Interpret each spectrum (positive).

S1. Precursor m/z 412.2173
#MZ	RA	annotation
83.086	35	C6H11+
85.028	100	C4H5O2+
91.039	3
97.028	56	C5H5O2+
104.107	14
109.028	11	C6H5O2+
115.039	30	C5H7O3+
127.039	44	C6H7O3+
133.049	42	C5H9O4+
145.049	68	C6H9O4+
151.111	4
163.060	23	C6H11O5+
179.105	4
184.074	6
215.127	14	C11H19O4+ (C6H15NO6 lost)
223.059	4	C11H11O5+ (C6H23NO5 lost)
241.071	9
259.080	14
Annotation: [M+NH4]+ of C17H30O10; probably 3-Hexenylvicianoside, CCC=CCCOC1OC(COC2OCC(O)C(O)C2O)C(O)C(O)C1O or a near isomer. Class: Fatty Acyls. (p = 0.74). Eluted at 136 s.
Ranked candidates for C17H30O10 [M+NH4]+: 3-Hexenylvicianoside, CCC=CCCOC1OC(COC2OCC(O)C(O)C2O)C(O)C(O)C1O (40%) | CCC=CCCOC1OC(COC2OC(CO)C(O)C2O)C(O)C(O)C1O (9%) | CCC=CCCOC1OC(COC2OCC(O)(CO)C2O)C(O)C(O)C1O (4%) | not listed (47%)

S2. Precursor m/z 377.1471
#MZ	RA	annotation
75.992	3
186.103	5	C11H12N3+ (C6H9NO6 lost)
217.097	14	C12H13N2O2+ (C5H8N2O4 lost)
229.097	23	C13H13N2O2+ (C4H8N2O4 lost)
239.082	4	C14H11N2O2+ (C3H10N2O4 lost)
244.095	14
248.758	3
257.103	71	C13H13N4O2+ (C4H8O4 lost)
260.079	11	C13H12N2O4+•
282.087	15	C15H12N3O3+ (C2H9NO3 lost)
300.097	13	C15H14N3O4+ (C2H7NO2 lost)
317.111	13
360.119	100	C17H18N3O6+ (NH3 lost)
Annotation: Likely Riboflavin, Cc1cc2nc3c(=O)[nH]c(=O)nc-3n(CC(O)C(O)C(O)CO)c2cc1C (C17H20N4O6, [M+H]+). (p = 0.83). Eluted at 155 s.
Ranked candidates for C17H20N4O6 [M+H]+: Riboflavin, Cc1cc2nc3c(=O)[nH]c(=O)nc-3n(CC(O)C(O)C(O)CO)c2cc1C (83%) | not listed (17%)

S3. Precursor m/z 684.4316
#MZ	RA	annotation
85.028	16	C4H5O2+
95.085	31	C7H11+
105.070	24	C8H9+
107.085	30	C8H11+
109.101	24	C8H13+
119.085	30	C9H11+
121.101	23	C9H13+
131.085	20	C10H11+
133.101	22	C10H13+
135.080	16	C9H11O+
135.116	19	C10H15+
141.091	40	C8H13O2+
145.101	23	C11H13+
147.117	26	C11H15+
149.096	19	C10H13O+
159.117	25	C12H15+
161.133	33	C12H17+
171.117	19	C13H15+
173.132	69	C13H17+
175.148	50	C13H19+
189.164	24	C14H21+
231.174	19	C16H23O+
285.220	17	C20H29O+
309.221	25	C22H29O+
327.232	21	C22H31O2+
433.309	46
451.320	100
469.330	99
Annotation: Ion C36H62NO11+, likely [M+NH4]+ of C36H58O11; structure open. (p = 0.95). Eluted at 158 s.

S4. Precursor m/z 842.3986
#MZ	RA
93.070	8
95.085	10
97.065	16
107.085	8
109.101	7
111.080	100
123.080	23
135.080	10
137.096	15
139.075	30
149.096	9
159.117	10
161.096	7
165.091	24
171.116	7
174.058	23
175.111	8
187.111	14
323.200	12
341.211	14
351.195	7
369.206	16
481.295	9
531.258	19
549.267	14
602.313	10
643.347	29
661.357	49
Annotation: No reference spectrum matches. Formula: undetermined. Fragments with one fitting formula: 171.116 C13H15+, 159.117 C12H15+, 149.096 C10H13O+, 137.096 C9H13O+, 135.080 C9H11O+, 123.080 C8H11O+, 111.080 C7H11O+, 109.101 C8H13+, 107.085 C8H11+, 97.065 C6H9O+, 95.085 C7H11+, 93.070 C7H9+. Eluted at 159 s.

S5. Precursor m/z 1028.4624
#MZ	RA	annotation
95.085	8	C7H11+
97.065	16	C6H9O+
109.101	8	C8H13+
111.080	100	C7H11O+
123.080	25	C8H11O+
135.080	11	C9H11O+
137.096	18	C9H13O+
139.075	25	C8H11O2+
145.060	24	C5H9N2O3+
149.096	9	C10H13O+
159.116	11	C12H15+
162.022	13	C5H8NO3S+
165.091	24	C10H13O2+
171.117	7	C13H15+
175.112	8	C12H15O+
177.032	29
179.048	13
187.111	14	C13H15O+
231.043	11
265.158	7
323.200	13
341.210	13
369.207	13
481.296	8
531.259	9
643.348	14
661.358	19
1028.459	9	precursor
Annotation: Ion formula probably C48H74N3O19S+. This scan alone may not settle the call. (p = 0.72). Eluted at 163 s.

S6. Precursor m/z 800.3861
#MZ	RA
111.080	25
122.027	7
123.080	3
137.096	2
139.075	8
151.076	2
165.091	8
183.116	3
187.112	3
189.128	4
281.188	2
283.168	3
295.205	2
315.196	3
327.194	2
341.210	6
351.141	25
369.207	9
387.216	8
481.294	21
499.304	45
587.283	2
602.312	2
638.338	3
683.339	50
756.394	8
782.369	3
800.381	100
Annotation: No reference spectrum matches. Formula: undetermined. Losses from the precursor: CO2 to 756.394. Fragments with one fitting formula: 139.075 C8H11O2+, 123.080 C8H11O+, 111.080 C7H11O+. Eluted at 165 s.

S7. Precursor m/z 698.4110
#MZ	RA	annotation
95.049	29	C6H7O+
95.085	16	C7H11+
97.065	27	C6H9O+
107.085	16	C8H11+
109.101	16	C8H13+
111.080	57	C7H11O+
113.060	26	C6H9O2+
123.080	27	C8H11O+
135.080	13	C9H11O+
137.096	36	C9H13O+
139.075	39	C8H11O2+
151.112	16	C10H15O+
159.117	17	C12H15+
161.132	12	C12H17+
165.091	25	C10H13O2+
171.116	24	C13H15+
173.132	16	C13H17+
177.128	14	C12H17O+
195.138	12	C12H19O2+
233.153	13	C15H21O2+
285.184	15	C19H25O2+
309.221	13	C22H29O+
327.231	12	C22H31O2+
371.222	13	C23H31O4+
447.289	26
465.299	49
483.310	100
501.320	93	C30H45O6+ (C6H15NO6 lost)
Annotation: Ion formula C36H60NO12+; adduct and structure open. Class: Steroids and steroid derivatives. (p = 0.95). Eluted at 167 s.

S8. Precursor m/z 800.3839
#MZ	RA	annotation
84.087	4
111.080	18	C7H11O+
138.099	4
287.181	5	C13H28NaO5+
310.322	5
351.141	11	C16H24NaO7+
369.204	5
379.193	6	C15H32NaO9+
481.293	10
499.307	38	C30H43O6+
598.897	6
683.340	100
726.850	6
756.394	8	C39H59NNaO12+ (CO2 lost)
800.381	40	precursor
Annotation: Ion formula probably C40H59NNaO14+. Another ion of the same compound would help confirm this. (p = 0.65). Eluted at 171 s.

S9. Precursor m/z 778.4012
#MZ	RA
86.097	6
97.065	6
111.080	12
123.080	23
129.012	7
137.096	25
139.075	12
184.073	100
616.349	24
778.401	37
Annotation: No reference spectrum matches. Formula: undetermined. Losses from the precursor: C6H10O5 to 616.349. Fragments with one fitting formula: 137.096 C9H13O+, 123.080 C8H11O+, 111.080 C7H11O+, 97.065 C6H9O+, 86.097 C5H12N+. Eluted at 172 s.

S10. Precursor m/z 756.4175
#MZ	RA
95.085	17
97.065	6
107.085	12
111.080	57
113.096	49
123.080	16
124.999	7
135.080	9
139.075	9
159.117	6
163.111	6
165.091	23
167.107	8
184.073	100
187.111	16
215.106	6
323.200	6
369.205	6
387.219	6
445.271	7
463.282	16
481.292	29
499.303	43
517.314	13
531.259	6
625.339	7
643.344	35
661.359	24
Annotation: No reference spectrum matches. Formula: undetermined. Fragments with one fitting formula: 163.111 C11H15O+, 159.117 C12H15+, 123.080 C8H11O+, 111.080 C7H11O+, 107.085 C8H11+, 97.065 C6H9O+, 95.085 C7H11+. Eluted at 174 s.

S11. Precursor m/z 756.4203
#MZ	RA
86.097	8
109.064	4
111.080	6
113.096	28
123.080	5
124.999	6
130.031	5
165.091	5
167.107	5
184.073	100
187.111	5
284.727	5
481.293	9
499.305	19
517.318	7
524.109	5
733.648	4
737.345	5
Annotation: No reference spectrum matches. Formula: undetermined. Fragments with one fitting formula: 123.080 C8H11O+, 113.096 C7H13O+, 111.080 C7H11O+, 86.097 C5H12N+. Eluted at 176 s.

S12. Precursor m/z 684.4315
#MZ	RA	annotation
93.070	10	C7H9+
95.085	19	C7H11+
99.080	9	C6H11O+
105.070	11	C8H9+
107.085	13	C8H11+
109.101	16	C8H13+
113.096	20	C7H13O+
119.085	11	C9H11+
121.101	12	C9H13+
135.081	11	C9H11O+
135.116	11	C10H15+
141.091	20	C8H13O2+
159.117	9	C12H15+
161.132	14	C12H17+
167.106	12	C10H15O2+
171.117	9	C13H15+
173.132	37	C13H17+
175.147	17	C13H19+
179.143	11	C12H19O+
189.163	14	C14H21+
309.222	17	C22H29O+
317.212	13	C20H29O3+
327.232	13	C22H31O2+
383.259	10
433.309	20
451.319	41
469.331	100
487.342	11	C30H47O5+ (C6H15NO6 lost)
Annotation: Ion C36H62NO11+, likely [M+NH4]+ of C36H58O11; structure open. (p = 0.96). Eluted at 177 s.

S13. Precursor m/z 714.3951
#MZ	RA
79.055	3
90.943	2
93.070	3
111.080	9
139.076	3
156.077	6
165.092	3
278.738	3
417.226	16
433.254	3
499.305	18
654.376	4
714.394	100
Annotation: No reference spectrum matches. Formula candidates: C38H56N3O10+ 0.13. Losses from the precursor: C2H4O2 to 654.376. Fragments with one fitting formula: 156.077 C6H10N3O2+, 139.076 C8H11O2+, 111.080 C7H11O+, 93.070 C7H9+, 79.055 C6H7+. Eluted at 177 s.

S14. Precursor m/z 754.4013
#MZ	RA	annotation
95.049	100	C6H7O+
107.085	28	C8H11+
109.065	56	C7H9O+
111.080	35	C7H11O+
119.085	26	C9H11+
123.080	41	C8H11O+
133.101	22	C10H13+
135.080	58	C9H11O+
135.116	37	C10H15+
137.060	31	C8H9O2+
137.096	26	C9H13O+
145.101	30	C11H13+
159.117	43	C12H15+
161.096	27	C11H13O+
163.112	27	C11H15O+
187.111	56	C13H15O+
213.127	28	C15H17O+
215.107	70	C14H15O2+
223.112	27	C16H15O+
229.158	22	C16H21O+
239.142	25	C17H19O+
241.123	30	C16H17O2+
257.153	26	C17H21O2+
443.259	22
461.268	33
479.277	66
521.290	25
641.328	28
Annotation: Ion C38H60NO14+, likely [M+NH4]+ of C38H56O14; structure open. (p = 0.84). Eluted at 178 s.

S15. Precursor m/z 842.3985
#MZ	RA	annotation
95.085	10	C7H11+
97.065	13	C6H9O+
111.080	97	C7H11O+
123.080	24	C8H11O+
135.080	15	C9H11O+
137.096	13	C9H13O+
139.075	34	C8H11O2+
145.101	11	C11H13+
147.117	10	C11H15+
159.117	11	C12H15+
165.091	25	C10H13O2+
171.117	11	C13H15+
174.058	24	C7H12NO2S+
175.112	10	C12H15O+
183.117	14	C14H15+
187.111	15	C13H15O+
189.127	19	C13H17O+
283.169	12	C19H23O2+
315.195	11	C20H27O3+
323.200	13	C22H27O2+
341.211	13	C22H29O3+
369.205	31	C23H29O4+
387.216	25	C23H31O5+
463.282	10	C30H39O4+
481.294	56	C30H41O5+
499.304	100	C30H43O6+
602.314	18
661.357	15
Annotation: Ion formula probably C41H64NO15S+. (p = 0.69). Eluted at 179 s.

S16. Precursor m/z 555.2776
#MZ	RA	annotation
275.072	7
333.079	23	C11H18NaO10+
335.094	91	C11H20NaO10+
555.277	100	precursor
Annotation: Ion C26H44NaO11+, likely [M+Na]+ of C26H44O11; structure open. (p = 0.87). Eluted at 188 s.

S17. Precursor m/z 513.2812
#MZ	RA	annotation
95.049	57	C6H7O+
97.065	42	C6H9O+
105.070	7	C8H9+
107.085	9	C8H11+
109.101	7	C8H13+
111.080	23	C7H11O+
133.101	9	C10H13+
135.080	10	C9H11O+
137.096	7	C9H13O+
157.101	7	C12H13+
161.096	42	C11H13O+
168.178	6
175.112	44	C12H15O+
187.111	12	C13H15O+
188.114	6
203.106	24	C13H15O2+
231.102	50	C14H15O3+
239.105	7
269.192	6
270.193	13
351.214	100
467.280	7	C29H39O5+ (CH2O2 lost)
477.260	6
495.274	67	C30H39O6+ (H2O lost)
Annotation: Ion formula C30H41O7+; adduct and structure open. This scan alone may not settle the call. (p = 0.91). Eluted at 190 s.

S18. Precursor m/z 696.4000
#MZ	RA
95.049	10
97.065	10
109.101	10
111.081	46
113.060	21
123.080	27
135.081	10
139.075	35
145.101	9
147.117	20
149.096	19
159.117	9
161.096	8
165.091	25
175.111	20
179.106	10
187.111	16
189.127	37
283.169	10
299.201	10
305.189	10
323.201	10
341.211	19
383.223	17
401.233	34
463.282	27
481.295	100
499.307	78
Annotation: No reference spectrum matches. Formula: undetermined. Fragments with one fitting formula: 159.117 C12H15+, 149.096 C10H13O+, 147.117 C11H15+, 145.101 C11H13+, 135.081 C9H11O+, 113.060 C6H9O2+, 111.081 C7H11O+, 109.101 C8H13+, 97.065 C6H9O+, 95.049 C6H7O+. Eluted at 190 s.

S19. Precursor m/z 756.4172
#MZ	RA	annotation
95.086	4	C7H11+
97.065	4	C6H9O+
109.101	5	C8H13+
111.080	31	C7H11O+
123.080	8	C8H11O+
135.080	5	C9H11O+
137.096	4
139.075	14	C8H11O2+
159.116	4
165.091	10	C10H13O2+
183.117	6	C14H15+
184.073	8
187.111	4	C13H15O+
189.127	5	C13H17O+
281.189	3
283.169	6	C19H23O2+
297.184	4
315.195	6	C20H27O3+
323.199	7	C22H27O2+
341.212	6	C22H29O3+
343.190	4
369.205	14	C23H29O4+
387.216	14	C23H31O5+
405.228	5	C23H33O6+
437.340	5	C30H45O2+
455.351	5	C30H47O3+
481.294	22
499.305	100	C30H43O6+
Annotation: Ion C38H62NO14+, likely [M+NH4]+ of C38H58O14; structure open. Class: Steroids and steroid derivatives. (p = 0.72). Eluted at 191 s.
Ranked candidates for C38H58O14 [M+NH4]+: CC(=O)OC(C)(C)C=CC(=O)C(C)(O)C1C(O)CC2(C)C3C(O)C=C4C(CC(OC5OC(CO)C(O)C(O)C5O)C(O)C4(C)C)C3(C)C(=O)CC12C (in silico) (10%) | not listed (90%)

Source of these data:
Sample origin: Cucumis melo
Instrument: Q Exactive
Preparation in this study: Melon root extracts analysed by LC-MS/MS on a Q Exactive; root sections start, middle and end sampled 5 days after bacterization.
Treatment: Bacillus velezensis FZB42
Genotype: FZB42 fen mutant
Time: 5 days
Material: root, start section
Title: bacterized roots
Tags: Bacterized melon roots
